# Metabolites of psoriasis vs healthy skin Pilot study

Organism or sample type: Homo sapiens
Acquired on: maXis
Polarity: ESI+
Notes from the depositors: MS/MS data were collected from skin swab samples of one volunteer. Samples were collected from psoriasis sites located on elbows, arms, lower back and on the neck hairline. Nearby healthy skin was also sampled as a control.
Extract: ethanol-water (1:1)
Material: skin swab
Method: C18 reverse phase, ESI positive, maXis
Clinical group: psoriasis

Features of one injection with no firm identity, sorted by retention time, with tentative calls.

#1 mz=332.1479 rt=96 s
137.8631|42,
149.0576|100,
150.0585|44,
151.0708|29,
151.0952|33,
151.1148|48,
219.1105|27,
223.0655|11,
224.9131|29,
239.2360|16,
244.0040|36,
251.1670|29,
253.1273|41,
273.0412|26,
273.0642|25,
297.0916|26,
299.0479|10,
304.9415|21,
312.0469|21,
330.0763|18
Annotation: Best ion formula, uncertain: C18H22NO5+. This scan alone may not settle the call. Much of the strong signal is not assigned to this ion.

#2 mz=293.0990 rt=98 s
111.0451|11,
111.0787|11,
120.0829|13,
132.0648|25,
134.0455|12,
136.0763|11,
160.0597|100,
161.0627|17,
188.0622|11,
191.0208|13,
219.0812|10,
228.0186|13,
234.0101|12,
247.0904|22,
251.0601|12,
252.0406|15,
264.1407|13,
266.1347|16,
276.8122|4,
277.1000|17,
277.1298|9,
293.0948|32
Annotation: Likely EDTA, O=C(O)CN(CCN(CC(=O)O)CC(=O)O)CC(=O)O (C10H16N2O8, [M+H]+).

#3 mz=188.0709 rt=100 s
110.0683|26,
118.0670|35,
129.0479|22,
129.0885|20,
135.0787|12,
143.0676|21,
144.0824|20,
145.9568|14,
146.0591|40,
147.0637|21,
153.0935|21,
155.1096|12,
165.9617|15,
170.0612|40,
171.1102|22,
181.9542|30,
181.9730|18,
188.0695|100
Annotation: Composition C11H10NO2+; not identified further. Much of the strong signal is not assigned to this ion.

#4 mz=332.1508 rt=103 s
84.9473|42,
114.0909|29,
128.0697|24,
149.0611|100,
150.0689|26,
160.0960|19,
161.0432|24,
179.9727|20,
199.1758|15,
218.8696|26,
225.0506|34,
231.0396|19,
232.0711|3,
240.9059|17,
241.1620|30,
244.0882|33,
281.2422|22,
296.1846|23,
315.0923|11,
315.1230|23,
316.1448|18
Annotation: Best ion formula, uncertain: C18H22NO5+. This scan alone may not settle the call.

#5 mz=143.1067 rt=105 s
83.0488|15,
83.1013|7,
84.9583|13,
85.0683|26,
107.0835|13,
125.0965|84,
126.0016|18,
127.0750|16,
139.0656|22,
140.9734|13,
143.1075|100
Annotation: Tentatively gamma-Octanolactone, CCCCC1CCC(=O)O1 (C8H14O2, [M+H]+).
Candidates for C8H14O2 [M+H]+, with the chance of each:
gamma-Octanolactone, CCCCC1CCC(=O)O1: 0.53
1-(5-methyloxolan-2-yl)propan-2-one, CC(=O)CC1CCC(C)O1: 0.04
9-oxabicyclo[3.3.1]nonan-1-ol, OC12CCCC(CCC1)O2: 0.04
not listed: 0.39
Annotated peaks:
83.0488 = C5H7O+ (C3H8O lost)
125.0965 = C8H13O+ (H2O lost)
127.0750 = C7H11O2+ (CH4 lost)
143.1075 = C8H15O2+ (precursor)

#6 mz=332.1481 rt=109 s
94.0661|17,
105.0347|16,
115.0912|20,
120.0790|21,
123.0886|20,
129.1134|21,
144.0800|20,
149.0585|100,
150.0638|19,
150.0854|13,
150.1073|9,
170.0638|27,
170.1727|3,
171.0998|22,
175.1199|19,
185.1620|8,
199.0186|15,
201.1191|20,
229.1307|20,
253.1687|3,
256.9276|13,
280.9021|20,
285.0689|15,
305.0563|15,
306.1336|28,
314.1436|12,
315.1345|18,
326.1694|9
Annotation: Best ion formula, uncertain: C18H22NO5+. This scan alone may not settle the call.

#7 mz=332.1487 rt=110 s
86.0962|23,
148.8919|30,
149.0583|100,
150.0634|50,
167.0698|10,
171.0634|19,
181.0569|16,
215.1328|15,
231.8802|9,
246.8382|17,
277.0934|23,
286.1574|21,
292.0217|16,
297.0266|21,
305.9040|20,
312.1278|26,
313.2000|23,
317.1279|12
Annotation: Best ion formula, uncertain: C18H22NO5+. This scan alone may not settle the call. Much of the strong signal is not assigned to this ion.

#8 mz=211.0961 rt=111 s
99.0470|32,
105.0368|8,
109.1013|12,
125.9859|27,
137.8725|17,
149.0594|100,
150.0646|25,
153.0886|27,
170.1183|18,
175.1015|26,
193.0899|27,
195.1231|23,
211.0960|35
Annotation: Best ion formula, uncertain: C11H15O4+. The call may need more than this one scan. Much of the strong signal is not assigned to this ion.

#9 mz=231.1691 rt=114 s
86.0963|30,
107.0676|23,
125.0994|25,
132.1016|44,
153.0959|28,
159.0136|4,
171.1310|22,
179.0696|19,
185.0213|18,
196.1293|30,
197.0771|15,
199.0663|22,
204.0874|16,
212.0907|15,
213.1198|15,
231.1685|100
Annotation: By mass alone: 132.1016 C6H14NO2+, 86.0963 C5H12N+. Possible markers: 86.0963 (leucine or isoleucine immonium). No formula scored well. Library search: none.

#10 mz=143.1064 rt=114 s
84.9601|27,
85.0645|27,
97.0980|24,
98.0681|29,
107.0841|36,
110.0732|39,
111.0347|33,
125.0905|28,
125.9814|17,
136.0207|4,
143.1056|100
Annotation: Best ion formula, uncertain: C8H15O2+.

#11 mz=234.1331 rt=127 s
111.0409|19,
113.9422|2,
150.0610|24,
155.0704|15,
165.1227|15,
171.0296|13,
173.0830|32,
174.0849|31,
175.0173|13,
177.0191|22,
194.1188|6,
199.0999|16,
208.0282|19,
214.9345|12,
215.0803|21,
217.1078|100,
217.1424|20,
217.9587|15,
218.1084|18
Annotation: Best ion formula, uncertain: C10H20NO5+. This scan alone may not settle the call. Much of the strong signal is not assigned to this ion.

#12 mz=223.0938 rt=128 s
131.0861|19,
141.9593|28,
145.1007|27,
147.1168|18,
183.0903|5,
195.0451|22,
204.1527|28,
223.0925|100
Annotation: No formula scored well. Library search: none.

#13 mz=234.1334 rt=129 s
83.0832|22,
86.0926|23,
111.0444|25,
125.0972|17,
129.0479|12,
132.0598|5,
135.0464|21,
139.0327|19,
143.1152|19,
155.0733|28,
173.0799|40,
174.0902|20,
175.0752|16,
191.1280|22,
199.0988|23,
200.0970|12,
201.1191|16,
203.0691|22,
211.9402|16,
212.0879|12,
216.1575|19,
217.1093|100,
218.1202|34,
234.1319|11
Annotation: Best ion formula, uncertain: C10H20NO5+.

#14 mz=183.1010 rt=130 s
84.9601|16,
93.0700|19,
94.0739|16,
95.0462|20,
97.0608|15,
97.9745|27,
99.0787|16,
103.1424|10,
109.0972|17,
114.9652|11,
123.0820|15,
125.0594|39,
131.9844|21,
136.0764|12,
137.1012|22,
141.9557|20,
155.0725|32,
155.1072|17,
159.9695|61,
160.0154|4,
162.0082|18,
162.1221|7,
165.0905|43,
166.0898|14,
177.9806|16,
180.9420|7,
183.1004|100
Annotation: Composition C10H15O3+; not identified further. This scan alone may not settle the call. Much of the strong signal is not assigned to this ion.

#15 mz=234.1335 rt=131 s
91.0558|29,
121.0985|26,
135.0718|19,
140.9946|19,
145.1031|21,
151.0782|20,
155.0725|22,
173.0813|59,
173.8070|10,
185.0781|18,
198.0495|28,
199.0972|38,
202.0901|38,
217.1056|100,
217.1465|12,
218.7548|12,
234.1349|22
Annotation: Composition C10H20NO5+; not identified further.

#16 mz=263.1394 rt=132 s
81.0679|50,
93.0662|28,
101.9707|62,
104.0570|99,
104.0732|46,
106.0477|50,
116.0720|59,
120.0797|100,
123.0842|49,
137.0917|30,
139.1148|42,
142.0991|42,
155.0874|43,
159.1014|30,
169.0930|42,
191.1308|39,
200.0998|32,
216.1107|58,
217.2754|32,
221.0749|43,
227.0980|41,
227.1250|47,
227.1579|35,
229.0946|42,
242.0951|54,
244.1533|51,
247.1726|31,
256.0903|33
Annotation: Best ion formula, uncertain: C14H19N2O3+. Much of the strong signal is not assigned to this ion.

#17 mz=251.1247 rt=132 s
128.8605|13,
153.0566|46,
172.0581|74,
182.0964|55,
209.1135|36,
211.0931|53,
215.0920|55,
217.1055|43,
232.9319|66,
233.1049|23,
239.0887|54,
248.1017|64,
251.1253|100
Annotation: Best ion formula, uncertain: C12H20NaO4+. This scan alone may not settle the call. Much of the strong signal is not assigned to this ion.

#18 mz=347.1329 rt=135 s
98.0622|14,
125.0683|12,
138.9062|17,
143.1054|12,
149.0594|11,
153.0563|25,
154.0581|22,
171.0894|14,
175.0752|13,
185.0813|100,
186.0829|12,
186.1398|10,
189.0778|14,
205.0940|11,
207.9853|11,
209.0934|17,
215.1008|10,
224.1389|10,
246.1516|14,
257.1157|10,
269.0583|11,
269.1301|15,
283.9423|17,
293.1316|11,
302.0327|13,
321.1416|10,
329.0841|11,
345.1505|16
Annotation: Best ion formula, uncertain: C15H23O9+. This scan alone may not settle the call. Much of the strong signal is not assigned to this ion.

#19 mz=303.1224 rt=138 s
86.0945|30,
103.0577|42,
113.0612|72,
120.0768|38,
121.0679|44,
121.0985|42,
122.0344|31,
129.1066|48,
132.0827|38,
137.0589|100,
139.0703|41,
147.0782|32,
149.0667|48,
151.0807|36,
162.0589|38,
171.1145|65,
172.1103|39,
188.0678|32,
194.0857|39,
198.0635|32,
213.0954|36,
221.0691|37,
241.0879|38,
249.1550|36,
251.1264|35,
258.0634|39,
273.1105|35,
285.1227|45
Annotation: Neutral losses: CH2O to 273.1105, C2H7N to 258.0634. By mass alone: 122.0344 C5H4N3O+. No formula scored well. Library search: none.
